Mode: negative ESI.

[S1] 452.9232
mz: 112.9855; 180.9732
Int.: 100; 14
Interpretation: Likely inorganic or metal-containing ion. A better scan would help confirm this. RT = 483 s CE 30.

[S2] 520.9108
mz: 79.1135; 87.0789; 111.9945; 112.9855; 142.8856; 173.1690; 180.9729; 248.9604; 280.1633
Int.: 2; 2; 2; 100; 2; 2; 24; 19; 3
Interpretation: Likely inorganic or metal-containing ion. RT = 483 s CE 30.

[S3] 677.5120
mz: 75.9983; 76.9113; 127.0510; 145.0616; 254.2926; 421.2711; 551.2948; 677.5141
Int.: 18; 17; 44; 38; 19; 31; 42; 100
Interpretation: Ion C39H69N2O7-, likely [M-H]- of C39H70N2O7; structure open. Likely class: Carboxylic acids and derivatives. A better scan would help confirm this. RT = 484 s CE 30.
Annotated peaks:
127.0510 = C5H7N2O2-
145.0616 = C5H9N2O3-
421.2711 = C23H37N2O5-
677.5141 = C39H69N2O7- precursor

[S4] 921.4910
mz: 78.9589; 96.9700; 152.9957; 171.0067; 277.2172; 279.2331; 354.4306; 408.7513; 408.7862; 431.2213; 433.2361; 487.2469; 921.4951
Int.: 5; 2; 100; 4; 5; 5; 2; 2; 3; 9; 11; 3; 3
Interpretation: Tentatively CCC=CC=CC=CCCCCCCCCCC(=O)OCC(O)COP(=O)(O)OCC(O)COP(=O)(O)OCC(O)COC(=O)CCCCCCCCC=CC=CCCCCC or a related isomer (C45H80O15P2, [M-H]-). RT = 485 s CE 30.
Annotated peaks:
78.9589 = O3P-
152.9957 = C3H6O5P-
277.2172 = C18H29O2-
279.2331 = C18H31O2-
921.4951 = C45H79O15P2- precursor
Chance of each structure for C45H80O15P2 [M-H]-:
CCC=CC=CC=CCCCCCCCCCC(=O)OCC(O)COP(=O)(O)OCC(O)COP(=O)(O)OCC(O)COC(=O)CCCCCCCCC=CC=CCCCCC (42%)
not listed (58%)

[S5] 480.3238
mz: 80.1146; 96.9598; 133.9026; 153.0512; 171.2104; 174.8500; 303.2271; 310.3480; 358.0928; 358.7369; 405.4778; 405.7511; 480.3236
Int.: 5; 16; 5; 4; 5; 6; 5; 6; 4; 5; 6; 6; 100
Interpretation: Best ion formula, uncertain: C28H47O4S-. The selected precursor is its M+1 isotope peak. RT = 485 s CE 30.

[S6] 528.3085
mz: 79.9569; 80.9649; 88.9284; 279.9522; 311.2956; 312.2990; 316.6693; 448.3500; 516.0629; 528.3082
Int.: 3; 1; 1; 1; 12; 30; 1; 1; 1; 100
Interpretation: Best ion formula, uncertain: C28H47O7S-. The selected precursor is its M+1 isotope peak. RT = 486 s CE 30.

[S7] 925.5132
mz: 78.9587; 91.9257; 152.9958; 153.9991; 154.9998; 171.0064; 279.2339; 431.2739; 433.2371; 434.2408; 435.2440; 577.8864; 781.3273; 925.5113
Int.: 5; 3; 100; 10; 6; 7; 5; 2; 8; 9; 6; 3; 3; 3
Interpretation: [M-H]- of C45H82O15P2: DLCL 36:4, CCCCCC=CC=CCCCCCCCCC(=O)OCC(O)COP(=O)(O)OCC(O)COP(=O)(O)OCC(O)COC(=O)CCCCCCCCC=CC=CCCCCC, or an isomer much like it. The selected precursor is its M+2 isotope peak. RT = 483 s CE 30.

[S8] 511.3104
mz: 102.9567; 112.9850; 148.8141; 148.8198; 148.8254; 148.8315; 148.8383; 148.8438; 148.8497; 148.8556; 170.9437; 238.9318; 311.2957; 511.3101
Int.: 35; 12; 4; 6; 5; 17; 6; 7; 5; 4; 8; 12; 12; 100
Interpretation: Best ion formula, uncertain: C28H47O6S-. This ion alone may not settle the call. RT = 484 s CE 30.

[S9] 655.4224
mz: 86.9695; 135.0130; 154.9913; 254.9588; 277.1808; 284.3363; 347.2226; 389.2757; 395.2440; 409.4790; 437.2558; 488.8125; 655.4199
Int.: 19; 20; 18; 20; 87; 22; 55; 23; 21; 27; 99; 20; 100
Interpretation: Tentatively CC(C)(C)c1cc(CCC(=O)OCC(CO)(CO)COC(=O)CCc2cc(C(C)(C)C)c(O)c(C(C)(C)C)c2)cc(C(C)(C)C)c1O (C39H60O8, [M-H]-). A better scan would help confirm this. RT = 483 s CE 30.
Annotated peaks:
277.1808 = C17H25O3-
347.2226 = C21H31O4-
395.2440 = C22H35O6-
437.2558 = C24H37O7-
655.4199 = C39H59O8- precursor
Chance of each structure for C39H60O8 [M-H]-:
CC(C)(C)c1cc(CCC(=O)OCC(CO)(CO)COC(=O)CCc2cc(C(C)(C)C)c(O)c(C(C)(C)C)c2)cc(C(C)(C)C)c1O (60%)
not listed (40%)

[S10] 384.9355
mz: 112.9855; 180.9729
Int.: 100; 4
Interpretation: Likely inorganic or metal-containing ion. RT = 485 s CE 30.

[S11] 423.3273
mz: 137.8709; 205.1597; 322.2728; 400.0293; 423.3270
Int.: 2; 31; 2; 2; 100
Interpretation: Ion C29H43O2-, likely [M-H]- of C29H44O2; structure open. Likely class: Benzene and substituted derivatives. RT = 486 s CE 30.
Annotated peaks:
205.1597 = C14H21O-
423.3270 = C29H43O2- precursor
Chance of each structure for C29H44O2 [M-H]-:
CC(C)(C)c1cc(Cc2cc(C(C)(C)C)cc(C(C)(C)C)c2O)c(O)c(C(C)(C)C)c1 (24%)
CC(C)(C)CC(C)(C)c1ccc(O)c(Cc2cc(C(C)(C)CC(C)(C)C)ccc2O)c1 (7%)
Antioxidant 702, CC(C)(C)c1cc(Cc2cc(C(C)(C)C)c(O)c(C(C)(C)C)c2)cc(C(C)(C)C)c1O (6%)
CC(C)CCCCCc1ccc(O)c(Cc2cc(CCCCCC(C)C)ccc2O)c1 (6%)
2-[(2-hydroxy-4-octylphenyl)methyl]-5-octylphenol, CCCCCCCCc1ccc(Cc2ccc(CCCCCCCC)cc2O)c(O)c1 (6%)
not listed (51%)

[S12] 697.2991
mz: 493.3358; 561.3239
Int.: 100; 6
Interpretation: Tentative formulas, best first: C36H45N2O12- (score 0.12, explains 70%). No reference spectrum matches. RT = 486 s CE 30.

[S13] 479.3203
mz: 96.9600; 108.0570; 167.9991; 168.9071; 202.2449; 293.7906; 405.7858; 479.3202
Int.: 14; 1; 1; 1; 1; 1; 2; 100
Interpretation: [M-H]- of C28H48O4S; probably CC(C)C(C)CCC(C)C1CCC2C3CC=C4CC(OS(=O)(=O)O)CCC4(C)C3CCC12C or a near isomer. Likely class: Steroids and steroid derivatives. RT = 485 s CE 30.
Annotated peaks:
96.9600 = HO4S-
108.0570 = C7H8O-•
479.3202 = C28H47O4S- precursor
Chance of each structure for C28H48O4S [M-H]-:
CC(C)C(C)CCC(C)C1CCC2C3CC=C4CC(OS(=O)(=O)O)CCC4(C)C3CCC12C (20%)
C=C(CCC(C)C1CCC2C3CCC4CC(OS(=O)(=O)O)CCC4(C)C3CCC12C)C(C)C (6%)
CC(C)CCCC(C)C1CCC2C1(C)CCC1C3(C)CCC(OS(=O)(=O)O)CC3=CCC12C (5%)
not listed (69%)

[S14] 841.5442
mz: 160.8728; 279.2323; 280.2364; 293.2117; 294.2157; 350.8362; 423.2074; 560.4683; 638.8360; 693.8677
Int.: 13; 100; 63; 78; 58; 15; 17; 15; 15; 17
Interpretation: A weak lead: PC 36:5;O, C44H78NO9P, [M+HCOO]-. The selected precursor is its M+1 isotope peak. RT = 483 s CE 30.

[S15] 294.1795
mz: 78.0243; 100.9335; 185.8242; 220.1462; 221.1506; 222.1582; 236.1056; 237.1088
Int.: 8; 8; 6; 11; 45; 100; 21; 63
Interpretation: The ion is C17H25O4-. The selected precursor is its M+1 isotope peak. RT = 487 s CE 30.

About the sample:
Source: Helicoverpa armigera
Acquired on: Thermo Fusion Tribrid Orbitrap
Study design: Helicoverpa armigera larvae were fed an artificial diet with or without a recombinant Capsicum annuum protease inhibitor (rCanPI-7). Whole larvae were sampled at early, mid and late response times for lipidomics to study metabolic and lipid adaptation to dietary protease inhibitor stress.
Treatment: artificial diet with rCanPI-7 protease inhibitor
Material: whole larvae
Method: negative mode
Time: late response (48 h)
Medium: artificial diet
Data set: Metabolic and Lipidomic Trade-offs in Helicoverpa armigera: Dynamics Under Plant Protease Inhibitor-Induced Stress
